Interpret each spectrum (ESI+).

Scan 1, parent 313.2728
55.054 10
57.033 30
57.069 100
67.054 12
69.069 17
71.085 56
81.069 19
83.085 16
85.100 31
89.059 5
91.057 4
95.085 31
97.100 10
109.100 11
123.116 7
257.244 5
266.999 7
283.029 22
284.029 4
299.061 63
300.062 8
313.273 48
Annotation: A weak lead: MG 16:0, C19H38O4, [M+H-H2O]+. RT 15.7 min.
Peaks:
  55.054 C4H7+
  57.033 C3H5O+
  57.069 C4H9+
  67.054 C5H7+
  69.069 C5H9+
  71.085 C5H11+
  81.069 C6H9+
  83.085 C6H11+
  85.100 C6H13+
  95.085 C7H11+
  97.100 C7H13+
  109.100 C8H13+
  123.116 C9H15+ (loss of C10H22O3)
  313.273 precursor

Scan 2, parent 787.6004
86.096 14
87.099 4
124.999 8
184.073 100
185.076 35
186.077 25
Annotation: Ion formula probably C44H85NO8P+. What was isolated is the M+1 isotope of that ion. RT 15.9 min.

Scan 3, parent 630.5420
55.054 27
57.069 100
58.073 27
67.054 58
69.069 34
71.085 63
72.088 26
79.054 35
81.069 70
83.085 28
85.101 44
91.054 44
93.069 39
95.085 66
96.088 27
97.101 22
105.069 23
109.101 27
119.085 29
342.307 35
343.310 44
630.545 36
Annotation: Low-mass fragments fit 119.085 C9H11+, 109.101 C8H13+, 105.069 C8H9+, 97.101 C7H13+, 95.085 C7H11+, 93.069 C7H9+, 91.054 C7H7+, 85.101 C6H13+, 83.085 C6H11+, 81.069 C6H9+, 79.054 C6H7+, 71.085 C5H11+, 69.069 C5H9+, 67.054 C5H7+, 57.069 C4H9+, 55.054 C4H7+. Possible markers: 91.054 (benzyl or tropylium). Formula candidates: C40H72NO4+ (78% of fragment height). RT 15.8 min.

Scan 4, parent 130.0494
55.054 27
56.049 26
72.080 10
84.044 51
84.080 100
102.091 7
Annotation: Ion C5H8NO3+, likely [M+H]+ of C5H7NO3; structure open. Class: Carboxylic acids and derivatives. RT 16.0 min.
Candidates, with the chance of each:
  Pyroglutamic acid, O=C1CCC(C(=O)O)N1 as [M+H]+ (0.14)
  glutamic acid, NC(CCC(=O)O)C(=O)O as [M+H-H2O]+ (0.11)
  4-Oxoproline, O=C1CNC(C(=O)O)C1 as [M+H]+ (0.05)
  other (0.70)
Peaks:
  55.054 C4H7+ (loss of CHNO3)
  56.049 C3H6N+ (loss of C2H2O3)
  84.044 C4H6NO+ (loss of CH2O2)

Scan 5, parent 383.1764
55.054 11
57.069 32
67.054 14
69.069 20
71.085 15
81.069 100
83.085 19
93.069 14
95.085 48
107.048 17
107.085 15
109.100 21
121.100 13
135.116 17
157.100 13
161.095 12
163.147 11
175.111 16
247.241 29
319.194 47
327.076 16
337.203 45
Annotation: Low-mass fragments fit 163.147 C12H19+, 157.100 C12H13+, 135.116 C10H15+, 121.100 C9H13+, 109.100 C8H13+, 107.085 C8H11+, 107.048 C7H7O+, 95.085 C7H11+, 93.069 C7H9+, 83.085 C6H11+, 81.069 C6H9+, 71.085 C5H11+, 69.069 C5H9+, 67.054 C5H7+, 57.069 C4H9+, 55.054 C4H7+. RT 16.0 min.

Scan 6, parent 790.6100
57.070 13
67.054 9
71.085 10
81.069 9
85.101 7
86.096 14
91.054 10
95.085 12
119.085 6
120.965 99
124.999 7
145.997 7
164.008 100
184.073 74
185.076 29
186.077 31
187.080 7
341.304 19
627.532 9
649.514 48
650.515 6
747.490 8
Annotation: Low-mass fragments fit 119.085 C9H11+, 95.085 C7H11+, 91.054 C7H7+, 86.096 C5H12N+, 85.101 C6H13+, 81.069 C6H9+, 71.085 C5H11+, 67.054 C5H7+, 57.070 C4H9+. RT 15.8 min.

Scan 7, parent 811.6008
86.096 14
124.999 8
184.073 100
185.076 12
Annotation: Probably PC 38:4, C46H84NO8P, as [M+H]+. What was isolated is the M+1 isotope of that ion. RT 16.0 min.

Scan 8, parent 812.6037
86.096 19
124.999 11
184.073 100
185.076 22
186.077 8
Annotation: Ion formula probably C46H85NO8P+. What was isolated is the M+2 isotope of that ion. RT 16.0 min.

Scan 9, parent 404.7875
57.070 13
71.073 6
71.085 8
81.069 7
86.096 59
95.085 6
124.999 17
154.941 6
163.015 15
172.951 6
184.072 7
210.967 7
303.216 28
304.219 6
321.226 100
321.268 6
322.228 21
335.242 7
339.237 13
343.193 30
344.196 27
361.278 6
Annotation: Low-mass fragments fit 95.085 C7H11+, 86.096 C5H12N+, 81.069 C6H9+, 71.085 C5H11+, 57.070 C4H9+. RT 15.8 min.

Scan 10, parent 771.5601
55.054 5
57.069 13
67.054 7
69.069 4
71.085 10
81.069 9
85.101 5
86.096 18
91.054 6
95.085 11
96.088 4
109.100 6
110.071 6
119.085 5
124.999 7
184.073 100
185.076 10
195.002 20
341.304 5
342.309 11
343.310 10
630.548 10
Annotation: Ion formula probably C42H80N2O8P+. This scan alone may not settle the call. RT 15.7 min.
Peaks:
  55.054 C4H7+
  57.069 C4H9+
  67.054 C5H7+
  69.069 C5H9+
  71.085 C5H11+
  81.069 C6H9+
  85.101 C6H13+
  86.096 C5H12N+
  91.054 C7H7+
  95.085 C7H11+
  109.100 C8H13+
  119.085 C9H11+
  124.999 C2H6O4P+
  184.073 C5H15NO4P+

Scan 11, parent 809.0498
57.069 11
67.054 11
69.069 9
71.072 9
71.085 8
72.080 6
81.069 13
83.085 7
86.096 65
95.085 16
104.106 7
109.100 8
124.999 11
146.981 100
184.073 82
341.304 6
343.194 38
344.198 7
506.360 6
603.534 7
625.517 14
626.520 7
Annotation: Low-mass fragments fit 109.100 C8H13+, 104.106 C5H14NO+, 95.085 C7H11+, 86.096 C5H12N+, 83.085 C6H11+, 81.069 C6H9+, 72.080 C4H10N+, 71.085 C5H11+, 69.069 C5H9+, 67.054 C5H7+, 57.069 C4H9+. RT 15.7 min.

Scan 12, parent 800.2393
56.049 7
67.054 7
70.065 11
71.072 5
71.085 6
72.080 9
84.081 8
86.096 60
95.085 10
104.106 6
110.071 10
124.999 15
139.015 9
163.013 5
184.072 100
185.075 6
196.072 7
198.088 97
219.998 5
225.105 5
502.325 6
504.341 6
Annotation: Low-mass fragments fit 110.071 C5H8N3+, 104.106 C5H14NO+, 95.085 C7H11+, 86.096 C5H12N+, 84.081 C5H10N+, 72.080 C4H10N+, 71.085 C5H11+, 70.065 C4H8N+, 67.054 C5H7+, 56.049 C3H6N+. RT 15.9 min.

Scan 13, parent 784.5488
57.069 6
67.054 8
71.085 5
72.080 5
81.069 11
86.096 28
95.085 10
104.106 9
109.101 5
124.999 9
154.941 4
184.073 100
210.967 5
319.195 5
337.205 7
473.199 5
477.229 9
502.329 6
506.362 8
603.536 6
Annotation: Ion formula probably C43H79NO9P+. RT 16.0 min.
Peaks:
  57.069 C4H9+
  67.054 C5H7+
  71.085 C5H11+
  72.080 C4H10N+
  81.069 C6H9+
  86.096 C5H12N+
  95.085 C7H11+
  104.106 C5H14NO+
  109.101 C8H13+
  124.999 C2H6O4P+
  184.073 C5H15NO4P+

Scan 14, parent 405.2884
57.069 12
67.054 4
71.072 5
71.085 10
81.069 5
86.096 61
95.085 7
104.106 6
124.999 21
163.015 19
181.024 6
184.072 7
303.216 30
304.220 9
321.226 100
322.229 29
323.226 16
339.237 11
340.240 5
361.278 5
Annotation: Low-mass fragments fit 104.106 C5H14NO+, 95.085 C7H11+, 86.096 C5H12N+, 81.069 C6H9+, 71.085 C5H11+, 57.069 C4H9+. RT 15.9 min.

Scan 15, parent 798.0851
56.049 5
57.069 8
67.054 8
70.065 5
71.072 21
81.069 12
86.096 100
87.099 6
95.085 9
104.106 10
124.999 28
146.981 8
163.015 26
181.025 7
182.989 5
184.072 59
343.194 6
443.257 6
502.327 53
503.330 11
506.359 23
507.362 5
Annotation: Low-mass fragments fit 104.106 C5H14NO+, 95.085 C7H11+, 86.096 C5H12N+, 81.069 C6H9+, 67.054 C5H7+, 57.069 C4H9+, 56.049 C3H6N+. RT 15.9 min.

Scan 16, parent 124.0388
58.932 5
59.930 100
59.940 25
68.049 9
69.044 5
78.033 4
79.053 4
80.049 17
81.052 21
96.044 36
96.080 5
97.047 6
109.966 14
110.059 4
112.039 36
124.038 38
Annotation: Ion C6H6NO2+, likely [M+H]+ of C6H5NO2; structure open. RT 15.9 min.

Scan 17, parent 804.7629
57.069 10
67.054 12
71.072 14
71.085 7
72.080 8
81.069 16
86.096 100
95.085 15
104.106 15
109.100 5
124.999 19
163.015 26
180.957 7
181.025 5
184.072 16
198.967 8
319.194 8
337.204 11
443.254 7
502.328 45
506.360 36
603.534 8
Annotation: Low-mass fragments fit 109.100 C8H13+, 104.106 C5H14NO+, 95.085 C7H11+, 86.096 C5H12N+, 81.069 C6H9+, 72.080 C4H10N+, 71.085 C5H11+, 67.054 C5H7+, 57.069 C4H9+. Possible markers: 104.106 (choline). RT 15.9 min.

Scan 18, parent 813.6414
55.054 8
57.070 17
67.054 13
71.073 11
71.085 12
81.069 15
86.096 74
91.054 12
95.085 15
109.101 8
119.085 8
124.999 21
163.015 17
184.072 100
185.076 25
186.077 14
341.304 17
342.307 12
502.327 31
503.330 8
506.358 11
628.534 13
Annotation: Low-mass fragments fit 119.085 C9H11+, 109.101 C8H13+, 95.085 C7H11+, 91.054 C7H7+, 86.096 C5H12N+, 81.069 C6H9+, 71.085 C5H11+, 67.054 C5H7+, 57.070 C4H9+, 55.054 C4H7+. RT 15.9 min.

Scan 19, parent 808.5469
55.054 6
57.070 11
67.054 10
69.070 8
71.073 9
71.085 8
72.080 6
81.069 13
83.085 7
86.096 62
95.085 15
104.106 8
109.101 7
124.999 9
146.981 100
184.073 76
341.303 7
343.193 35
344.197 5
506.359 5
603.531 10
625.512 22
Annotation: Low-mass fragments fit 109.101 C8H13+, 104.106 C5H14NO+, 95.085 C7H11+, 86.096 C5H12N+, 83.085 C6H11+, 81.069 C6H9+, 72.080 C4H10N+, 71.085 C5H11+, 69.070 C5H9+, 67.054 C5H7+, 57.070 C4H9+, 55.054 C4H7+. RT 15.7 min.

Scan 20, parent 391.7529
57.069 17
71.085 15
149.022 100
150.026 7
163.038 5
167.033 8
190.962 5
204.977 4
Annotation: Low-mass fragments fit 71.085 C5H11+, 57.069 C4H9+. RT 16.0 min.

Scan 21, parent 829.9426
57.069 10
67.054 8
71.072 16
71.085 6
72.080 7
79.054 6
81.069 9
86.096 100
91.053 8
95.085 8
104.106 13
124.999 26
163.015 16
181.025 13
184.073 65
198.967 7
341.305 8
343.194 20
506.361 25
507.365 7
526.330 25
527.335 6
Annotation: Low-mass fragments fit 104.106 C5H14NO+, 95.085 C7H11+, 91.053 C7H7+, 86.096 C5H12N+, 81.069 C6H9+, 79.054 C6H7+, 72.080 C4H10N+, 71.085 C5H11+, 67.054 C5H7+, 57.069 C4H9+. RT 15.7 min.

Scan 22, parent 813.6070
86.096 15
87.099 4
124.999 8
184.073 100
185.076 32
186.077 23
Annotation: Ion formula probably C45H86N2O8P+. This ion alone may not settle the call. RT 15.8 min.
Peaks:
  86.096 C5H12N+
  124.999 C2H6O4P+
  184.073 C5H15NO4P+

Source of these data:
Mass spectrometer: Orbitrap Fusion Lumos
Sample metadata: run type: blank; method: C18 HSS T3, positive mode
Data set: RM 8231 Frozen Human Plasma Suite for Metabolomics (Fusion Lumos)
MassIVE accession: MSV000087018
